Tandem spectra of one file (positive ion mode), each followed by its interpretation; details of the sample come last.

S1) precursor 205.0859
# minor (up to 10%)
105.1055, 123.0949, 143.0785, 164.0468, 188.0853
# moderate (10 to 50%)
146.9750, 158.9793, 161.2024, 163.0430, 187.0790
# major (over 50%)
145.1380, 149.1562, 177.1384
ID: Best ion formula, uncertain: C12H13O3+. This scan alone may not settle the call. Some main peaks are unassigned, so the spectrum may be mixed. Eluted at 36 s.

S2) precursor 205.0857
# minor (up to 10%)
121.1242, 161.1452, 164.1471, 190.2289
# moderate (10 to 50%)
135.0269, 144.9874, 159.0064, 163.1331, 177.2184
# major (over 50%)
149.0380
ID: Best ion formula, uncertain: C12H13O3+. Some main peaks are unassigned, so the spectrum may be mixed. Eluted at 58 s.

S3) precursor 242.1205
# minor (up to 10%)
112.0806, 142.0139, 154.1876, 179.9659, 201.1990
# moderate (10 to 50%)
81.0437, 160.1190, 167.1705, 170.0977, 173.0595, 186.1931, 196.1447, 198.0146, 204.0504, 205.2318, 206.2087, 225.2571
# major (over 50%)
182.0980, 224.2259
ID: Best ion formula, uncertain: C12H20NO2S+. This scan alone may not settle the call. Some main peaks are unassigned, so the spectrum may be mixed. Eluted at 97 s.

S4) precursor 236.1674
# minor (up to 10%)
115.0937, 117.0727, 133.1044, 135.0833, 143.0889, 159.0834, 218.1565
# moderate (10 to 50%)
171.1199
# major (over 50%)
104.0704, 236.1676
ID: Tentative formulas, best first: C11H26NO2S+ 0.89. If right, neutral C11H25NO2S, [M+H]+. If C11H26NO2S+: main product ions: 171.1199 C10H19S+, 159.0834 C8H15OS+, 143.0889 C8H15S+, 117.0727 C6H13S+, 104.0704 C4H10NO2+. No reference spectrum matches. Eluted at 98 s.

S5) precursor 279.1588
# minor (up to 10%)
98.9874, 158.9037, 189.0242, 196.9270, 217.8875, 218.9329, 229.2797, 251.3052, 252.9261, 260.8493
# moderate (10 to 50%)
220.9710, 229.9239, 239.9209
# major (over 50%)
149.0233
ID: Composition C16H23O4+; not identified further. This scan alone may not settle the call. Estimated probability 0.98. Eluted at 15 s.
Annotated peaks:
  m/z 149.0233 C8H5O3+ (loss of C8H18O)

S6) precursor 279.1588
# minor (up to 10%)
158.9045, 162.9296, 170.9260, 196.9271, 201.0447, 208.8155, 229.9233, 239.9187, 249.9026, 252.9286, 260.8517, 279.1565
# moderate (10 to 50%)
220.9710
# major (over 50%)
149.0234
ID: C16H23O4+; most likely C16H22O4 as [M+H]+. No structure assigned. Likely class: Benzene and substituted derivatives. This scan alone may not settle the call. Estimated probability 0.84. Eluted at 75 s.
Chance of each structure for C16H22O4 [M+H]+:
  Dibutyl phthalate, CCCCOC(=O)c1ccccc1C(=O)OCCCC, p=0.09
  Diisobutyl phthalate, CC(C)COC(=O)c1ccccc1C(=O)OCC(C)C, p=0.03
  other, p=0.88
Annotated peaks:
  m/z 279.1565 C16H23O4+ (precursor)
  m/z 149.0234 C8H5O3+ (loss of C8H18O)

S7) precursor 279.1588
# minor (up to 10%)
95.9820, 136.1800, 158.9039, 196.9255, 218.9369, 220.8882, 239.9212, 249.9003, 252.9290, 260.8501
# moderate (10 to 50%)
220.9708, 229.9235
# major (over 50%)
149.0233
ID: C16H23O4+; most likely C16H22O4 as [M+H]+. No structure assigned. Likely class: Benzene and substituted derivatives. This scan alone may not settle the call. Estimated probability 0.84. Eluted at 52 s.
Annotated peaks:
  m/z 149.0233 C8H5O3+ (loss of C8H18O)

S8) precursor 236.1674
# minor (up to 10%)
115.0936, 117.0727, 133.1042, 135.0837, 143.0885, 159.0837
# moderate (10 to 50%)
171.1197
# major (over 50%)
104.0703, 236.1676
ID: Tentative formulas, best first: C11H26NO2S+ 0.89. If right, neutral C11H25NO2S, [M+H]+. If C11H26NO2S+: fragments: 171.1197 C10H19S+, 117.0727 C6H13S+, 104.0703 C4H10NO2+. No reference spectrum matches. Eluted at 86 s.

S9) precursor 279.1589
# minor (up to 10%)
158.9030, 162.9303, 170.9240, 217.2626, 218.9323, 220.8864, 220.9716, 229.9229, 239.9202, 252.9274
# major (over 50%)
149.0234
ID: C16H23O4+; most likely C16H22O4 as [M+H]+. No structure assigned. Likely class: Benzene and substituted derivatives. This scan alone may not settle the call. Estimated probability 0.89. Eluted at 100 s.
Chance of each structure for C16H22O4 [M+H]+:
  Dibutyl phthalate, CCCCOC(=O)c1ccccc1C(=O)OCCCC, p=0.26
  Diisobutyl phthalate, CC(C)COC(=O)c1ccccc1C(=O)OCC(C)C, p=0.05
  Octyl hydrogen phthalate, CCCCCCCCOC(=O)c1ccccc1C(=O)O, p=0.05
  Butyl isobutyl phthalate, CCCCOC(=O)c1ccccc1C(=O)OCC(C)C, p=0.03
  other, p=0.61
Annotated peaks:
  m/z 149.0234 C8H5O3+ (loss of C8H18O)

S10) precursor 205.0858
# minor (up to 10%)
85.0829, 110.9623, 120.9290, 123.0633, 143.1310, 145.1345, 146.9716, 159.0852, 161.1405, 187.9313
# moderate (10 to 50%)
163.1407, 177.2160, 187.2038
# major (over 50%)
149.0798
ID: Best ion formula, uncertain: C12H13O3+. This scan alone may not settle the call. Some main peaks are unassigned, so the spectrum may be mixed. Eluted at 83 s.

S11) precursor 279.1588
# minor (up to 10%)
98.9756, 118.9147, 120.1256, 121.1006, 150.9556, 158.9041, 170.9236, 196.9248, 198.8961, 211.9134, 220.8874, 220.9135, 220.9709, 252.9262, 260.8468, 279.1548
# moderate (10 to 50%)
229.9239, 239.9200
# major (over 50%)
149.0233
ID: C16H23O4+; most likely C16H22O4 as [M+H]+. No structure assigned. Likely class: Benzene and substituted derivatives. This scan alone may not settle the call. Estimated probability 0.83. Eluted at 27 s.
Annotated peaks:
  m/z 149.0233 C8H5O3+ (loss of C8H18O)

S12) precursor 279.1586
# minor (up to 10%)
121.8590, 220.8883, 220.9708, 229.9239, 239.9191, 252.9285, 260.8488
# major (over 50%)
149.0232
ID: C16H23O4+; most likely C16H22O4 as [M+H]+. No structure assigned. Likely class: Benzene and substituted derivatives. This scan alone may not settle the call. Estimated probability 0.91. Eluted at 88 s.
Chance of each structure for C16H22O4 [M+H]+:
  Dibutyl phthalate, CCCCOC(=O)c1ccccc1C(=O)OCCCC, p=0.30
  Diisobutyl phthalate, CC(C)COC(=O)c1ccccc1C(=O)OCC(C)C, p=0.05
  Octyl hydrogen phthalate, CCCCCCCCOC(=O)c1ccccc1C(=O)O, p=0.03
  other, p=0.62
Annotated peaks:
  m/z 149.0232 C8H5O3+ (loss of C8H18O)

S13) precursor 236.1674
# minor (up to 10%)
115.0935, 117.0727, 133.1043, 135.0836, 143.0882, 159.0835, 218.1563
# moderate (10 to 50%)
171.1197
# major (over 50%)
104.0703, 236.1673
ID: Tentative formulas, best first: C11H26NO2S+ 0.88. If right, neutral C11H25NO2S, [M+H]+. If C11H26NO2S+: fragment formulas: 171.1197 C10H19S+, 159.0835 C8H15OS+, 135.0836 C6H15OS+, 117.0727 C6H13S+, 104.0703 C4H10NO2+. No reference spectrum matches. Eluted at 36 s.

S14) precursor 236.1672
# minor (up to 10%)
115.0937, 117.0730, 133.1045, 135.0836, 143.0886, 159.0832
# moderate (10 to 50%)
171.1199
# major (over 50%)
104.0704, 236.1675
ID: Tentative formulas, best first: C11H26NO2S+ 0.88. If right, neutral C11H25NO2S, [M+H]+. If C11H26NO2S+: fragment formulas: 171.1199 C10H19S+, 159.0832 C8H15OS+, 143.0886 C8H15S+, 117.0730 C6H13S+, 104.0704 C4H10NO2+. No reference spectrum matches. Eluted at 61 s.

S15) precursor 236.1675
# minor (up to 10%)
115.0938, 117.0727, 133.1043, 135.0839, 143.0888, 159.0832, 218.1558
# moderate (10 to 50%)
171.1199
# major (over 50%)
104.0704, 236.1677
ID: Tentative formulas, best first: C11H26NO2S+ 0.84. If right, neutral C11H25NO2S, [M+H]+. If C11H26NO2S+: fragments: 171.1199 C10H19S+, 143.0888 C8H15S+, 117.0727 C6H13S+, 104.0704 C4H10NO2+. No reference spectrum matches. Eluted at 48 s.

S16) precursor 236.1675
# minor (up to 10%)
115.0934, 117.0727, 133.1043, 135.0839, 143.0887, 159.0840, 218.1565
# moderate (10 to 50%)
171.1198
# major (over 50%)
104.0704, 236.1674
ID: Tentative formulas, best first: C11H26NO2S+ 0.88. If right, neutral C11H25NO2S, [M+H]+. If C11H26NO2S+: peaks explained: 171.1198 C10H19S+, 143.0887 C8H15S+, 104.0704 C4H10NO2+. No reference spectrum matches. Eluted at 24 s.

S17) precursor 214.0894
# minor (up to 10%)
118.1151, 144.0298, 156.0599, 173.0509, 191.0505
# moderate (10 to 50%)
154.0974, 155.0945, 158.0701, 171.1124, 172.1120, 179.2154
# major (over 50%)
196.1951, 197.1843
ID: Best ion formula, uncertain: C10H16NO2S+. This scan alone may not settle the call. Some main peaks are unassigned, so the spectrum may be mixed. Eluted at 22 s.

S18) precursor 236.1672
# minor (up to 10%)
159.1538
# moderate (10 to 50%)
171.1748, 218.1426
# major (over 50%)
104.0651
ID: Low-mass fragments fit 171.1748 C11H23O+. Tentative formulas, best first: C11H26NO2S+ 0.45. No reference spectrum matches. Eluted at 62 s.

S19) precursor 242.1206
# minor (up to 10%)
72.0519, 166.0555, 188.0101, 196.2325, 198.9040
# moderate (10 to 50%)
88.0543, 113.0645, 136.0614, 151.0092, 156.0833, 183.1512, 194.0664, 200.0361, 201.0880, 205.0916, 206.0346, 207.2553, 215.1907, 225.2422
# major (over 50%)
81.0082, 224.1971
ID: Best ion formula, uncertain: C12H20NO2S+. This scan alone may not settle the call. Some main peaks are unassigned, so the spectrum may be mixed. Eluted at 21 s.

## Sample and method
Source: Homo sapiens
Acquired on: LTQ Velos ETD
Method: LC-MS/MS lipidomics, positive mode
Material: cerebrospinal fluid
Clinical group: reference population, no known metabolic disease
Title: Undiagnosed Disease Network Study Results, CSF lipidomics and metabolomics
